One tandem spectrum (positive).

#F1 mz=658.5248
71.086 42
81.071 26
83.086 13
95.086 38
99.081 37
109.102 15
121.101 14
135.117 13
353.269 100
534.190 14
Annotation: Best ion formula, uncertain: C37H72NO8+. Estimated probability 0.80. Energy setting: 27.5.
Fragment ions: m/z 353.269 C21H37O4+ | m/z 135.117 C10H15+ | m/z 121.101 C9H13+ | m/z 109.102 C8H13+ | m/z 99.081 C6H11O+ | m/z 95.086 C7H11+ | m/z 83.086 C6H11+ | m/z 81.071 C6H9+ | m/z 71.086 C5H11+

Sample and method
Source given for the study: Coptis chinensis
Mass spectrometer: Q Exactive
Data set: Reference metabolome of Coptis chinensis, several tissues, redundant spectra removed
